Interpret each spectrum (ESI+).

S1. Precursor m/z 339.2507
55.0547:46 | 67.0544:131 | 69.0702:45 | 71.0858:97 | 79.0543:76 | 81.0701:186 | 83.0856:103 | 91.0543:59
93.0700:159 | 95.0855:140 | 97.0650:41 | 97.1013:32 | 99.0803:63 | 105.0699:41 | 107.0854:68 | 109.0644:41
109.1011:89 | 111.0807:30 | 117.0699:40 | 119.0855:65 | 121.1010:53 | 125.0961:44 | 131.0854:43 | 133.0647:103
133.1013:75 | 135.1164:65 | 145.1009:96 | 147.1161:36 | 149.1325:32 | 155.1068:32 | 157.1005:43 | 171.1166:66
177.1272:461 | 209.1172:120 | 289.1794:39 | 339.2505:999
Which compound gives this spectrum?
By mass alone: 135.1164 C10H15+, 133.1013 C10H13+, 131.0854 C10H11+, 125.0961 C8H13O+, 121.1010 C9H13+, 119.0855 C9H11+, 117.0699 C9H9+, 111.0807 C7H11O+, 109.1011 C8H13+, 109.0644 C7H9O+, 107.0854 C8H11+, 105.0699 C8H9+, 99.0803 C6H11O+, 97.1013 C7H13+, 97.0650 C6H9O+, 95.0855 C7H11+, 93.0700 C7H9+, 91.0543 C7H7+, 83.0856 C6H11+, 81.0701 C6H9+, 79.0543 C6H7+, 71.0858 C5H11+, 69.0702 C5H9+, 67.0544 C5H7+, 55.0547 C4H7+. Formula candidates: C18H36NaO4+ 0.09. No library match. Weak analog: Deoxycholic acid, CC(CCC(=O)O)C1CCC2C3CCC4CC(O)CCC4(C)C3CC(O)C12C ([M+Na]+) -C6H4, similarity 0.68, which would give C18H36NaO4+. Observed at 346 s.

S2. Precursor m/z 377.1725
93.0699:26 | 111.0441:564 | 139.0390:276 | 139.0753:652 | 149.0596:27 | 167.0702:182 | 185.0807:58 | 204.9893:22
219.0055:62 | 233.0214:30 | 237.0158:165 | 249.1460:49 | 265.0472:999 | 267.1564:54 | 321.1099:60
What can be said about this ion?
By mass alone: 139.0753 C8H11O2+, 139.0390 C7H7O3+, 111.0441 C6H7O2+. Formula candidates: C17H30O7P+ 0.44. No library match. Observed at 346 s.

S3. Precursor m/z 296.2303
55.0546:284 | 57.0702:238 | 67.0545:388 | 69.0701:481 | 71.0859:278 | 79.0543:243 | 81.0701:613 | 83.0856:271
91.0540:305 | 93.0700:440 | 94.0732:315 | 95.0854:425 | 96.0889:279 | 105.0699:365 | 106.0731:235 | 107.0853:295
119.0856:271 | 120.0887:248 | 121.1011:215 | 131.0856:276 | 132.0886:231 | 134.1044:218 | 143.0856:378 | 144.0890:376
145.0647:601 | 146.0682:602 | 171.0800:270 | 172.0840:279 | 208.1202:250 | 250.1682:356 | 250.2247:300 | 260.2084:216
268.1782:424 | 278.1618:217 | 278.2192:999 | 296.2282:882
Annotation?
Composition C18H31O3+; not identified further. What was isolated is the M+1 isotope of that ion. Observed at 346 s.

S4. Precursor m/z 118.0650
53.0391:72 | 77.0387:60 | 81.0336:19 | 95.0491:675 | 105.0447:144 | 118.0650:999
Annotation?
Ion formula probably C8H8N+. Observed at 348 s.

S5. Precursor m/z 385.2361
55.0547:56 (C4H7+) | 67.0545:84 (C5H7+) | 69.0702:117 (C5H9+) | 81.0701:90 (C6H9+) | 83.0493:43 (C5H7O+) | 83.0856:81 (C6H11+) | 93.0698:42 (C7H9+) | 95.0855:175 (C7H11+)
97.1012:50 (C7H13+) | 105.0337:27 (C7H5O+) | 105.0698:58 (C8H9+) | 107.0857:71 (C8H11+) | 109.1012:103 (C8H13+) | 111.0803:26 (C7H11O+) | 119.0856:61 (C9H11+) | 121.1012:39 (C9H13+)
125.0961:57 (C8H13O+) | 131.0853:57 (C10H11+) | 133.1014:49 (C10H13+) | 143.0853:45 (C11H11+) | 145.1011:49 (C11H13+) | 147.1166:40 (C11H15+) | 157.1011:44 (C12H13+) | 159.1170:54 (C12H15+)
169.1008:29 (C13H13+) | 171.1169:30 (C13H15+) | 173.1322:43 (C13H17+) | 175.0962:28 (C8H15O4+) | 185.1324:27 (C14H17+) | 187.1483:26 (C14H19+) | 189.1116:29 (C9H17O4+) | 199.1489:28 (C15H19+)
201.1636:28 (C15H21+) | 244.1340:50 | 325.2139:149 (C20H30NaO2+) | 385.2348:999 (C22H34NaO4+ precursor)
What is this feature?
Ion formula probably C22H34NaO4+. Observed at 348 s.

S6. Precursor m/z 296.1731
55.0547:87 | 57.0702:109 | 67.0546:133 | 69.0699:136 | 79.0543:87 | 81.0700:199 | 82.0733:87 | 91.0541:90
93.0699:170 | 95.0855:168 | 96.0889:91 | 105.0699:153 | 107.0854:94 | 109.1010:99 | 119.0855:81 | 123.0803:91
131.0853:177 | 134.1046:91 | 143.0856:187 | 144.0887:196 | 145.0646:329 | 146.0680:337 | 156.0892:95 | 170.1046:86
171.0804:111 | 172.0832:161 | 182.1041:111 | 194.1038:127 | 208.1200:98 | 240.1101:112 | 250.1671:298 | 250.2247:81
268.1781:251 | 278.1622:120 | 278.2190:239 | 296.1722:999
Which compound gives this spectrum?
Ion formula probably C20H23O2+. What was isolated is the M+1 isotope of that ion. Observed at 348 s.

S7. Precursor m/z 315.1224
59.0600:42 | 69.0700:46 (C5H9+) | 105.0335:147 (C7H5O+ benzoyl) | 107.0857:77 (C8H11+) | 119.0862:43 (C9H11+) | 145.1013:100 (C11H13+) | 149.0597:999 (C9H9O2+) | 173.0959:194 (C12H13O+)
222.1270:52 | 248.1366:54
What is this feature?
Likely Diethylene glycol dibenzoate, O=C(OCCOCCOC(=O)c1ccccc1)c1ccccc1 (C18H18O5, [M+H]+). Observed at 349 s.
Possible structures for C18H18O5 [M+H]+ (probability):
  Diethylene glycol dibenzoate, O=C(OCCOCCOC(=O)c1ccccc1)c1ccccc1 (82%)
  not listed (18%)

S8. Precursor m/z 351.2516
67.0546:198 (C5H7+) | 69.0702:90 (C5H9+) | 79.0543:131 (C6H7+) | 81.0700:306 (C6H9+) | 85.0649:117 (C5H9O+) | 91.0543:218 (C7H7+) | 93.0699:329 (C7H9+) | 95.0856:239 (C7H11+)
99.0804:99 (C6H11O+) | 105.0699:272 (C8H9+) | 107.0855:208 (C8H11+) | 109.1012:174 (C8H13+) | 117.0700:113 (C9H9+) | 119.0856:378 (C9H11+) | 121.1012:381 (C9H13+) | 131.0855:136 (C10H11+)
133.1010:366 (C10H13+) | 135.1168:253 (C10H15+) | 145.1009:156 (C11H13+) | 147.1168:406 (C11H15+) | 149.1326:251 (C11H17+) | 157.1011:109 (C12H13+) | 159.1167:208 (C12H15+) | 161.1324:845 (C12H17+)
163.1112:86 (C11H15O+) | 163.1480:168 (C12H19+) | 171.1168:192 (C13H15+) | 173.1324:220 (C13H17+) | 175.1480:472 (C13H19+) | 185.1325:158 (C14H17+) | 199.1486:185 | 217.1947:98 (C16H25+)
231.2106:172 (C17H27+) | 241.1950:434 (C18H25+) | 259.2056:999 (C18H27O+) | 351.2524:653 (C21H35O4+ precursor)
Identity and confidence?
Probably MG 18:4, C21H34O4, as [M+H]+. Observed at 349 s.

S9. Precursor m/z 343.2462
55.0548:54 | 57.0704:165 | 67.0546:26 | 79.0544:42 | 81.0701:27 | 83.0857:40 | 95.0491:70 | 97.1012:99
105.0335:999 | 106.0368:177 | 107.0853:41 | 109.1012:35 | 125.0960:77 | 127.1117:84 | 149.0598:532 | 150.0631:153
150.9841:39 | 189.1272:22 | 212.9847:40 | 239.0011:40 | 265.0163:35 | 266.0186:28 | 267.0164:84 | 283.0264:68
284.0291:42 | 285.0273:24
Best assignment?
By mass alone: 127.1117 C8H15O+, 125.0960 C8H13O+, 97.1012 C7H13+, 95.0491 C6H7O+. No formula scored well. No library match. Observed at 349 s.

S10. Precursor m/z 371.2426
55.0183:32 | 55.0547:192 (C4H7+) | 57.0704:999 (C4H9+) | 67.0546:188 (C5H7+) | 69.0338:60 (C4H5O+) | 69.0702:88 (C5H9+) | 79.0543:55 (C6H7+) | 81.0698:129 (C6H9+)
83.0857:203 (C6H11+) | 93.0698:83 (C7H9+) | 95.0854:84 (C7H11+) | 97.1012:693 (C7H13+) | 105.0697:35 | 107.0855:212 (C8H11+) | 109.1012:258 (C8H13+) | 119.0853:36
121.1010:30 | 125.0960:733 (C8H13O+) | 127.1117:435 (C8H15O+) | 131.0856:35 | 135.0803:79 (C9H11O+) | 143.0857:34 | 143.1068:43 (C8H15O2+) | 144.0808:85
145.0642:52 (C10H9O+) | 145.1010:43 (C11H13+) | 153.0911:56 (C9H13O2+) | 159.1177:35 | 170.0962:227 | 171.1024:114 | 171.1163:31 | 189.1121:455 (C9H17O4+)
227.1275:138 (C12H19O4+) | 229.0791:35 | 353.1669:100 | 371.2411:436 (C20H35O6+ precursor)
Identity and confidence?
Ion formula probably C20H35O6+. Observed at 352 s.

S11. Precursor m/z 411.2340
57.0704:52 (C4H9+) | 67.0545:26 (C5H7+) | 69.0702:33 (C5H9+) | 71.0492:36 (C4H7O+) | 81.0699:44 (C6H9+) | 83.0857:36 (C6H11+) | 85.0651:40 (C5H9O+) | 93.0698:61 (C7H9+)
95.0854:43 (C7H11+) | 97.0644:40 (C6H9O+) | 97.1012:37 (C7H13+) | 99.0442:27 (C5H7O2+) | 105.0699:30 (C8H9+) | 107.0854:60 (C8H11+) | 109.1010:70 (C8H13+) | 111.0799:30 (C7H11O+)
121.1014:35 (C9H13+) | 125.0962:47 (C8H13O+) | 127.1116:60 (C8H15O+) | 133.1009:29 (C10H13+) | 137.0955:33 (C9H13O+) | 139.1117:37 (C9H15O+) | 145.1003:37 (C11H13+) | 145.1227:27 (C8H17O2+)
147.1160:30 (C11H15+) | 153.0386:25 (C4H9O6+) | 157.1013:26 (C12H13+) | 173.1319:34 (C13H17+) | 201.1484:148 (C11H21O3+) | 201.1638:30 (C15H21+) | 211.0940:260 (C9H16NaO4+) | 267.1198:67 (C12H20NaO5+)
309.9043:29 | 351.1573:26 | 375.8983:26 | 411.2343:999 (C20H36NaO7+ precursor)
Best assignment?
Ion formula probably C20H36NaO7+. Observed at 353 s.

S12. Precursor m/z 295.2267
69.0702:268 (C5H9+) | 79.0544:222 (C6H7+) | 81.0700:693 (C6H9+) | 91.0542:228 (C7H7+) | 93.0699:260 (C7H9+) | 95.0855:267 (C7H11+) | 105.0699:428 (C8H9+) | 107.0855:244 (C8H11+)
109.0648:309 (C7H9O+) | 131.0854:434 (C10H11+) | 133.1011:237 (C10H13+) | 135.0804:274 (C9H11O+) | 137.0596:188 (C8H9O2+) | 143.0855:567 (C11H11+) | 145.0647:806 (C10H9O+) | 145.1011:302 (C11H13+)
155.0854:294 (C12H11+) | 159.0805:179 (C11H11O+) | 169.1011:353 | 171.0803:336 | 173.0960:315 | 181.1010:253 | 183.1167:284 | 185.0959:201
193.1010:320 | 197.0960:256 | 199.1117:266 | 207.1168:281 | 211.1118:307 | 225.1273:207 | 235.1480:459 | 239.1067:250
249.1637:442 | 267.1742:999 | 277.1585:259 | 277.2155:225 (C18H29O2+)
Identity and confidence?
Ion formula probably C18H31O3+. Observed at 354 s.

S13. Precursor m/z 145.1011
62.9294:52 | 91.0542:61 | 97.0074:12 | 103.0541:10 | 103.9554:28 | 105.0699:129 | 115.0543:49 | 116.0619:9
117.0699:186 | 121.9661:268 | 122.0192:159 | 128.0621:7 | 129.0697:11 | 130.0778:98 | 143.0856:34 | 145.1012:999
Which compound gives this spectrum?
Composition C11H13+; not identified further. This scan alone may not settle the call. Observed at 356 s.

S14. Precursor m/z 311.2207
55.0184:60 (C3H3O+) | 55.0549:82 (C4H7+) | 67.0545:115 (C5H7+) | 69.0702:147 (C5H9+) | 71.0858:123 (C5H11+) | 79.0545:88 (C6H7+) | 81.0700:203 (C6H9+) | 83.0495:57 (C5H7O+)
83.0858:108 (C6H11+) | 93.0699:143 (C7H9+) | 95.0493:73 (C6H7O+) | 95.0855:230 (C7H11+) | 97.1012:120 (C7H13+) | 99.0806:91 (C6H11O+) | 105.0700:59 (C8H9+) | 107.0853:117 (C8H11+)
109.0651:59 (C7H9O+) | 109.1008:141 (C8H13+) | 111.0810:73 (C7H11O+) | 119.0856:65 (C9H11+) | 121.1013:102 (C9H13+) | 123.0807:70 (C8H11O+) | 125.0959:165 (C8H13O+) | 131.0857:76 (C10H11+)
133.1013:63 (C10H13+) | 135.1172:59 (C10H15+) | 145.1019:73 (C11H13+) | 151.1119:101 (C10H15O+) | 167.1071:87 (C10H15O2+) | 169.1230:60 (C10H17O2+) | 181.1230:63 (C11H17O2+) | 195.1376:129 (C12H19O2+)
275.2011:67 (C18H27O2+) | 279.1960:278 (C17H27O3+) | 293.2131:421 | 311.2210:999 (C18H31O4+ precursor)
Best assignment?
Composition C18H31O4+; not identified further. Observed at 357 s.

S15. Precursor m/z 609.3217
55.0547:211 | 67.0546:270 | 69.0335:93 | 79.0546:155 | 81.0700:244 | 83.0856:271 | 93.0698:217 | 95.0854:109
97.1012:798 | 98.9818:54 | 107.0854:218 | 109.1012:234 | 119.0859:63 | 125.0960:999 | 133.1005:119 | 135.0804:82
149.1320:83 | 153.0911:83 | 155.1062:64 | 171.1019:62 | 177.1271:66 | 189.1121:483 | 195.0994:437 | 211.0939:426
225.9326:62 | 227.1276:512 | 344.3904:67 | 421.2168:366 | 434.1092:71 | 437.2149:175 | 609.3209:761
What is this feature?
By mass alone: 171.1019 C9H15O3+, 155.1062 C9H15O2+, 153.0911 C9H13O2+, 149.1320 C11H17+, 135.0804 C9H11O+, 125.0960 C8H13O+, 119.0859 C9H11+, 109.1012 C8H13+, 107.0854 C8H11+, 97.1012 C7H13+, 95.0854 C7H11+, 93.0698 C7H9+, 83.0856 C6H11+, 81.0700 C6H9+, 79.0546 C6H7+, 69.0335 C4H5O+, 67.0546 C5H7+. No formula scored well. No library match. Observed at 360 s.

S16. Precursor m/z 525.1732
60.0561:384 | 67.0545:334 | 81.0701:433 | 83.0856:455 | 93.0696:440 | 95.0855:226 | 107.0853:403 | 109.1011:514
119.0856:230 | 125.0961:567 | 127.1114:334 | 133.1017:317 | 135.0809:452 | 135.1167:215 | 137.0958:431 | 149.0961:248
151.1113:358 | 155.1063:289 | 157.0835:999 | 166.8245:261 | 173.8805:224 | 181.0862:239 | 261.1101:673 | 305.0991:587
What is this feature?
By mass alone: 155.1063 C9H15O2+, 151.1113 C10H15O+, 149.0961 C10H13O+, 137.0958 C9H13O+, 135.1167 C10H15+, 135.0809 C9H11O+, 127.1114 C8H15O+, 125.0961 C8H13O+, 119.0856 C9H11+, 109.1011 C8H13+, 107.0853 C8H11+, 95.0855 C7H11+, 93.0696 C7H9+, 83.0856 C6H11+, 81.0701 C6H9+, 67.0545 C5H7+. Formula candidates: C26H30NaO10+ 0.34. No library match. Observed at 361 s.

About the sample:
Source given for the study: environmental samples
MS platform: Q Exactive
Run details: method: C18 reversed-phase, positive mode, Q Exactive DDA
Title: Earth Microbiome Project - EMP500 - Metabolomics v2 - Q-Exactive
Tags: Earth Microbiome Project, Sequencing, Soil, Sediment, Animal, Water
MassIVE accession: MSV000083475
